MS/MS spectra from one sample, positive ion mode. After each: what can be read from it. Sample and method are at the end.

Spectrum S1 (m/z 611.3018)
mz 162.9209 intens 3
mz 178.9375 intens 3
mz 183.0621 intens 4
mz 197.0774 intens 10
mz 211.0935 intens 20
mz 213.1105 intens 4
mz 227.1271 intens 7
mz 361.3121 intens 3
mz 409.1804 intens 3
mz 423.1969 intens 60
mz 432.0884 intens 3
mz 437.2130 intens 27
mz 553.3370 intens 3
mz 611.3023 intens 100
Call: Likely formula C29H48O12 ([M+Na]+, ion C29H48NaO12+). Estimated probability 0.79. Retention time: 8.3 min.
Peaks:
  183.0621: C7H12NaO4+
  197.0774: C8H14NaO4+
  211.0935: C9H16NaO4+
  213.1105: C11H17O4+
  227.1271: C12H19O4+
  409.1804: C19H30NaO8+
  423.1969: C20H32NaO8+
  437.2130: C21H34NaO8+
  611.3023: precursor

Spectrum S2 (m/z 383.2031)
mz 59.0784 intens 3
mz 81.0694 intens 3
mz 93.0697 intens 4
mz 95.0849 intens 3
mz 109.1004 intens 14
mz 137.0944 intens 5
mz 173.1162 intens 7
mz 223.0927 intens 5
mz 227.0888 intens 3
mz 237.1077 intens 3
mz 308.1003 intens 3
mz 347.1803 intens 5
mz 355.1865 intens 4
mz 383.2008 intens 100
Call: Likely formula C18H32O7 ([M+Na]+, ion C18H32NaO7+). A better scan would help confirm this. Estimated probability 0.73. Retention time: 8.1 min.
Peaks:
  81.0694: C6H9+
  93.0697: C7H9+
  95.0849: C7H11+
  109.1004: C8H13+
  173.1162: C9H17O3+
  223.0927: C10H16NaO4+
  227.0888: C9H16NaO5+
  237.1077: C11H18NaO4+
  383.2008: precursor

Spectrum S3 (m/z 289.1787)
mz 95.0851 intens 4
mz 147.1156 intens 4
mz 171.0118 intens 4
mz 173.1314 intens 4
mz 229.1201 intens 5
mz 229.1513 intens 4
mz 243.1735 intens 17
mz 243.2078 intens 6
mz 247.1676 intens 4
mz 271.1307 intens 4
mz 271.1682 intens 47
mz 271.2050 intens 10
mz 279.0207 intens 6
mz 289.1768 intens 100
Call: Likely formula C18H24O3 ([M+H]+, ion C18H25O3+). Estimated probability 0.79. Retention time: 8.8 min.
Peaks:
  95.0851: C7H11+
  147.1156: C11H15+
  173.1314: C13H17+
  243.1735: C17H23O+
  247.1676: C16H23O2+
  271.1682: C18H23O2+
  289.1768: precursor

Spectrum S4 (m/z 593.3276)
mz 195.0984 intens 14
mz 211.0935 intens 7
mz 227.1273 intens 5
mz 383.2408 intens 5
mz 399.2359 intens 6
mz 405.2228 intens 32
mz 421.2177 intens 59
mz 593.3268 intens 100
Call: Best ion formula, uncertain: C30H50NaO10+. Retention time: 9.3 min.
Peaks:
  195.0984: C9H16NaO3+
  211.0935: C9H16NaO4+
  227.1273: C12H19O4+
  383.2408: C21H35O6+
  399.2359: C21H35O7+
  405.2228: C21H34NaO6+
  421.2177: C21H34NaO7+
  593.3268: precursor

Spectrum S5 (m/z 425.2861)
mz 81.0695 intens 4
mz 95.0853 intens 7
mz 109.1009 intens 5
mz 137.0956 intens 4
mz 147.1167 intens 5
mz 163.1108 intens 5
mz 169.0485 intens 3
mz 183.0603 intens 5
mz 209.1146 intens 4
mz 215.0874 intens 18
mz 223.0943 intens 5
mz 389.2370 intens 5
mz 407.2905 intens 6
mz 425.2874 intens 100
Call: Tentatively Span 40, CCCCCCCCCCCCCCCC(=O)OCC(O)C1OCC(O)C1O or a related isomer (C22H42O6, [M+Na]+). Class: Fatty Acyls. Estimated probability 0.58. Retention time: 8.7 min.
Candidates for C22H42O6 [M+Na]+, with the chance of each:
  Span 40, CCCCCCCCCCCCCCCC(=O)OCC(O)C1OCC(O)C1O: 58%
  not listed: 42%
Peaks:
  81.0695: C6H9+
  95.0853: C7H11+
  109.1009: C8H13+
  137.0956: C9H13O+
  147.1167: C11H15+
  163.1108: C11H15O+
  169.0485: C8H9O4+
  209.1146: C10H18NaO3+
  215.0874: C8H16NaO5+
  425.2874: precursor

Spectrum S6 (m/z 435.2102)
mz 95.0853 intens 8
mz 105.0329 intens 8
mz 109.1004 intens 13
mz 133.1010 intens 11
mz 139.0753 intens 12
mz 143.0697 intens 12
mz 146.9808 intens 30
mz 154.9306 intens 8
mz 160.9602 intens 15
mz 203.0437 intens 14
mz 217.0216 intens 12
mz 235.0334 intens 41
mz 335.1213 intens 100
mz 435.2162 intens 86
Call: Likely formula C18H37O8P ([M+Na]+, ion C18H37NaO8P+). Class: Organic phosphoric acids and derivatives. Estimated probability 0.81. Retention time: 9.5 min.
Candidates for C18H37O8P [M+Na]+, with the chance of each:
  bis(2-butoxyethyl) 2-(4-oxobutoxy)ethyl phosphate, CCCCOCCOP(=O)(OCCOCCCC)OCCOCCCC=O: 38%
  not listed: 62%
Peaks:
  95.0853: C7H11+
  105.0329: C7H5O+
  109.1004: C8H13+
  133.1010: C10H13+
  139.0753: C8H11O2+
  143.0697: C7H11O3+
  146.9808: C2H5NaO4P+
  160.9602: C2H3NaO5P+
  203.0437: C6H13NaO4P+
  235.0334: C6H13NaO6P+
  335.1213: C12H25NaO7P+

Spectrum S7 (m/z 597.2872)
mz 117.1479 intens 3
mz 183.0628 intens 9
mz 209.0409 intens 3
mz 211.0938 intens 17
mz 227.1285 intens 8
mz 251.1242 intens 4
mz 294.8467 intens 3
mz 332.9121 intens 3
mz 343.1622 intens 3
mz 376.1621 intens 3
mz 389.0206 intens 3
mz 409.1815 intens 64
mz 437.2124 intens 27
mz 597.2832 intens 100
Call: Best ion formula, uncertain: C28H46NaO12+. Retention time: 8.0 min.
Peaks:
  183.0628: C7H12NaO4+
  209.0409: C8H10NaO5+
  211.0938: C9H16NaO4+
  251.1242: C12H20NaO4+
  409.1815: C19H30NaO8+
  437.2124: C21H34NaO8+
  597.2832: precursor

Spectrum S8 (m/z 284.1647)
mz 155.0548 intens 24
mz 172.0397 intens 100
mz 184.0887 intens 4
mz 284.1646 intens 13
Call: Best ion formula, uncertain: C13H27NNaO2S+. Estimated probability 0.57. Retention time: 8.4 min.
Peaks:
  172.0397: C5H11NNaO2S+
  284.1646: precursor

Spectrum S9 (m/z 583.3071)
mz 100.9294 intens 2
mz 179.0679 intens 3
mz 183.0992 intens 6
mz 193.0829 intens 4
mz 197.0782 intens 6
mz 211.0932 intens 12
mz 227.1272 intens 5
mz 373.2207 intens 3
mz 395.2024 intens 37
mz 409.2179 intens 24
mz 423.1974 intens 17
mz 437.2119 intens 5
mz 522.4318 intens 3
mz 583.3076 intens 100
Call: Best ion formula, uncertain: C28H48NaO11+. Retention time: 8.1 min.
Peaks:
  179.0679: C8H12NaO3+
  183.0992: C8H16NaO3+
  193.0829: C9H14NaO3+
  197.0782: C8H14NaO4+
  211.0932: C9H16NaO4+
  227.1272: C12H19O4+
  373.2207: C19H33O7+
  395.2024: C19H32NaO7+
  409.2179: C20H34NaO7+
  423.1974: C20H32NaO8+
  437.2119: C21H34NaO8+
  583.3076: precursor

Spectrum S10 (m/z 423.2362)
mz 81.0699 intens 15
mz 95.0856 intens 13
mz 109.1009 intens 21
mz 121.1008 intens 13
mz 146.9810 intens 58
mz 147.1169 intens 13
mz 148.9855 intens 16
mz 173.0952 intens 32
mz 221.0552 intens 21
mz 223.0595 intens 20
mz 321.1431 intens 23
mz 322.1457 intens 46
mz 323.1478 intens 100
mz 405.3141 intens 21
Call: Best ion formula, uncertain: C18H39NaO7P+. The selected precursor is its M+2 isotope peak. Retention time: 9.6 min.

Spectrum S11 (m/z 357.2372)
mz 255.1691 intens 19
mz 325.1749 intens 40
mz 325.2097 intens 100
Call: Best ion formula, uncertain: C18H33N2O5+. Estimated probability 0.74. Retention time: 8.8 min.
Peaks:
  255.1691: C13H23N2O3+
  325.2097: C17H29N2O4+

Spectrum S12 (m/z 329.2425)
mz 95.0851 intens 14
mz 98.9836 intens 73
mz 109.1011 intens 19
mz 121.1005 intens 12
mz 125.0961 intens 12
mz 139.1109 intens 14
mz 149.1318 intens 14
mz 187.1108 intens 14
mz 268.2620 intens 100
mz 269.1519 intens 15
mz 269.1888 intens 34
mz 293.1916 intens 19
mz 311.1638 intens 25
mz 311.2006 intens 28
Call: Ion formula C17H33N2O4+; adduct and structure open. A better scan would help confirm this. Retention time: 8.6 min.

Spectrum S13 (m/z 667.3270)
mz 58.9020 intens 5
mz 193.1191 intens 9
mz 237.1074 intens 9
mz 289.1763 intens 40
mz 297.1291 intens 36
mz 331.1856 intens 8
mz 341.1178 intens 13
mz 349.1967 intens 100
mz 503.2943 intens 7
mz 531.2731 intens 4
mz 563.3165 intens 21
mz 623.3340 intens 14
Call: Unknown. Retention time: 8.9 min.

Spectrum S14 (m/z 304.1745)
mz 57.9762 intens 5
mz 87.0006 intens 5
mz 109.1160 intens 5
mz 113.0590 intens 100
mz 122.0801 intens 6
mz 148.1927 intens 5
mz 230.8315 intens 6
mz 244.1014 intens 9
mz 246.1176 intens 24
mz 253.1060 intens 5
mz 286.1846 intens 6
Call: Best ion formula, uncertain: C14H26NO6+. Class: Carboxylic acids and derivatives. Estimated probability 0.74. Retention time: 7.6 min.
Peaks:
  113.0590: C6H9O2+
  122.0801: C4H12NO3+

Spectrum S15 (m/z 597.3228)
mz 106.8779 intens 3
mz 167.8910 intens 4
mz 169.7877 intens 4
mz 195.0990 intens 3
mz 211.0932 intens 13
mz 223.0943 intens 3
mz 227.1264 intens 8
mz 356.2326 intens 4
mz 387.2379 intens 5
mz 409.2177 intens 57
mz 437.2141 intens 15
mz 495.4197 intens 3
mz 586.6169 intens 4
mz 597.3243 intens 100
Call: Best ion formula, uncertain: C29H50NaO11+. Retention time: 8.4 min.
Peaks:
  195.0990: C9H16NaO3+
  211.0932: C9H16NaO4+
  227.1264: C12H19O4+
  409.2177: C20H34NaO7+
  597.3243: precursor

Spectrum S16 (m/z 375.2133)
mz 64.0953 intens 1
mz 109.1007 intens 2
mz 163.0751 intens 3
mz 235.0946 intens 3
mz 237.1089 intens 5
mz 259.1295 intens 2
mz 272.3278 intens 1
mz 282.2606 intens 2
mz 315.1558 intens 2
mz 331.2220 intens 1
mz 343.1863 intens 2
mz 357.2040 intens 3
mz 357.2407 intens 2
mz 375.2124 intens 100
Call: Best ion formula, uncertain: C20H32NaO5+. Estimated probability 0.86. Retention time: 8.5 min.
Peaks:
  109.1007: C8H13+
  163.0751: C10H11O2+
  235.0946: C13H15O4+
  237.1089: C11H18NaO4+
  259.1295: C14H20NaO3+
  315.1558: C17H24NaO4+
  331.2220: C19H32NaO3+
  343.1863: C19H28NaO4+
  375.2124: precursor

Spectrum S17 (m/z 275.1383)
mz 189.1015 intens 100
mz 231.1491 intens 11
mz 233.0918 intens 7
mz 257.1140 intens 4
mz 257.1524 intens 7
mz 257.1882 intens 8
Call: Ion formula C15H19N2O3+; adduct and structure open. A better scan would help confirm this. Estimated probability 0.97. Retention time: 8.2 min.
Peaks:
  189.1015: C11H13N2O+
  233.0918: C12H13N2O3+

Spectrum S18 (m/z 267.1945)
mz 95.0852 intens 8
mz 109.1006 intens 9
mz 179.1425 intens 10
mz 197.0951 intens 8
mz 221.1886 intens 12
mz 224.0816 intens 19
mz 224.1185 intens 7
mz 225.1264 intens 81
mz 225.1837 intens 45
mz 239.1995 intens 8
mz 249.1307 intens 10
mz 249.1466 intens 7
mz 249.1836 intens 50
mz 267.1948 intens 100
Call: Ion formula C16H27O3+; adduct and structure open. Estimated probability 0.97. Retention time: 8.9 min.
Peaks:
  95.0852: C7H11+
  109.1006: C8H13+
  179.1425: C12H19O+
  221.1886: C15H25O+
  225.1837: C14H25O2+
  239.1995: C15H27O2+
  249.1836: C16H25O2+
  267.1948: precursor

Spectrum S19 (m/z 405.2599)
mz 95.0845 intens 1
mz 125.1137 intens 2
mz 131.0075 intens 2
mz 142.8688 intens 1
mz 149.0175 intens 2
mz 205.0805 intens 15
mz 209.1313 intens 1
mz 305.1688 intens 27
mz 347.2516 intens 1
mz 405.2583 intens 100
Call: Best ion formula, uncertain: C22H38NaO5+. Retention time: 9.6 min.

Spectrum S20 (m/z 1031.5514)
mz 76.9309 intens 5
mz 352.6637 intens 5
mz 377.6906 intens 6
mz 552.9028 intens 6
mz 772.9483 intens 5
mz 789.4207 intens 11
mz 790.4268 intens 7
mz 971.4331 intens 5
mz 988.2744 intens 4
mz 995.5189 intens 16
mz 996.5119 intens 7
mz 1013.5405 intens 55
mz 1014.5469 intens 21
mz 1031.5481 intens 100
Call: Neutral losses: H2O to 1013.5405, H2O + NH3 to 996.5119. Retention time: 9.2 min.

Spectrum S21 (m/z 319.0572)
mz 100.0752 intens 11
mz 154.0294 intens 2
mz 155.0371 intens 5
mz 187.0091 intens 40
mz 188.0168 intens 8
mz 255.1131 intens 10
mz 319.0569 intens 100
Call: Likely formula C10H20N2O2S3 ([M+Na]+, ion C10H20N2NaO2S3+). Estimated probability 0.80. Retention time: 8.2 min.
Candidates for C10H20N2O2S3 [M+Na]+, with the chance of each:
  CCN(CC)C(=O)SSSC(=O)N(CC)CC (in silico): 20%
  not listed: 80%
Peaks:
  100.0752: C5H10NO+
  154.0294: C5H9NNaOS+
  188.0168: C5H11NNaOS2+
  255.1131: C10H20N2NaO2S+
  319.0569: precursor

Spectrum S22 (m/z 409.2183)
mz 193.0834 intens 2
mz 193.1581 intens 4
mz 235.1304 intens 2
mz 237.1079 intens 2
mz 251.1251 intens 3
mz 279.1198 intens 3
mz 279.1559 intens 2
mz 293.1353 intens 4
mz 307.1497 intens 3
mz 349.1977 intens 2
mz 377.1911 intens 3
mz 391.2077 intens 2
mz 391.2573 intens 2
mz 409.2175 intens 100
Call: Best ion formula, uncertain: C20H34NaO7+. Estimated probability 0.83. Retention time: 7.9 min.
Peaks:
  193.0834: C9H14NaO3+
  193.1581: C13H21O+
  237.1079: C11H18NaO4+
  251.1251: C12H20NaO4+
  279.1198: C13H20NaO5+
  279.1559: C14H24NaO4+
  293.1353: C14H22NaO5+
  307.1497: C15H24NaO5+
  349.1977: C18H30NaO5+
  377.1911: C19H30NaO6+
  391.2077: C20H32NaO6+
  409.2175: precursor

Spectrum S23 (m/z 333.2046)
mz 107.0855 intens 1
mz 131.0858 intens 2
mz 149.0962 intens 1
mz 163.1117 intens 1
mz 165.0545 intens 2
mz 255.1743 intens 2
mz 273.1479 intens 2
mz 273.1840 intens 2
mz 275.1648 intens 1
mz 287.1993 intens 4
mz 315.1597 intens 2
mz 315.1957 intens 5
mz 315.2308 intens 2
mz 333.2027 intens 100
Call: Ion formula C20H29O4+; adduct and structure open. Retention time: 8.7 min.

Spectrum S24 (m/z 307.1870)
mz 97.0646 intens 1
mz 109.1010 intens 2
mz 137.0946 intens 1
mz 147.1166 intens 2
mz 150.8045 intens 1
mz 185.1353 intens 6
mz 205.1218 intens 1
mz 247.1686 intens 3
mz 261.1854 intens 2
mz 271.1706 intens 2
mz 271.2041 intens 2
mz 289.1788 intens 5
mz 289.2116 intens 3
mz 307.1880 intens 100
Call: Ion formula C16H28NaO4+; adduct and structure open. A better scan would help confirm this. Retention time: 8.1 min.

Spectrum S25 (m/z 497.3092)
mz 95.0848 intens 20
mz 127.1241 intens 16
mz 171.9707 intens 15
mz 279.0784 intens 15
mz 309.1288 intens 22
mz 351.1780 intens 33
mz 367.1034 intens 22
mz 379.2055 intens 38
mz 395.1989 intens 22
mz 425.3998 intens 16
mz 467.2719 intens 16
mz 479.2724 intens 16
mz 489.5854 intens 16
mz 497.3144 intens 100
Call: Best ion formula, uncertain: C27H45O8+. A better scan would help confirm this. Retention time: 8.6 min.

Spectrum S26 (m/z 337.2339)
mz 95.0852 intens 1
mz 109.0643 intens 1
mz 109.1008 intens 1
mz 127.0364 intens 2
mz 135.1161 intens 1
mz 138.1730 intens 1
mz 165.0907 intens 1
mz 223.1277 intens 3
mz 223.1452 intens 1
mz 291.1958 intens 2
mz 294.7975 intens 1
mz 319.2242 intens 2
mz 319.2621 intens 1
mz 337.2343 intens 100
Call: Best ion formula, uncertain: C18H34NaO4+. A better scan would help confirm this. Retention time: 8.6 min.

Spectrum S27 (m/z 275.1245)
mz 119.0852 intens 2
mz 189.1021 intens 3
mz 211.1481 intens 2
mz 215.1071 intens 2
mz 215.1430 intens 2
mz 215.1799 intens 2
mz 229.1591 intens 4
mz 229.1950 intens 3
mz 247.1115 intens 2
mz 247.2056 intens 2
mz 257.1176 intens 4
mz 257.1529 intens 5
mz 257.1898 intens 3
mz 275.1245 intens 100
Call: By mass alone: 119.0852 C9H11+. Retention time: 8.3 min.

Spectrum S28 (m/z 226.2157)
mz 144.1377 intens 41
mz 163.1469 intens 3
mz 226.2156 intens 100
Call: Likely formula C14H27NO ([M+H]+, ion C14H28NO+). Estimated probability 0.87. Retention time: 9.1 min.
Peaks:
  144.1377: C8H18NO+
  163.1469: C12H19+
  226.2156: precursor

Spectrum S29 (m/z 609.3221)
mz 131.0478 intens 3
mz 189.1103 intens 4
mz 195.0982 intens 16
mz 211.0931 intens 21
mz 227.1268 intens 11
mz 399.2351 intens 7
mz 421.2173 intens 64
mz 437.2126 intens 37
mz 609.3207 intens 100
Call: Unassigned. Retention time: 8.9 min.

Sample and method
Source given for the study: environmental samples
Acquired on: LTQ Orbitrap Elite
Run details: material: sea spray aerosol on filter
Title: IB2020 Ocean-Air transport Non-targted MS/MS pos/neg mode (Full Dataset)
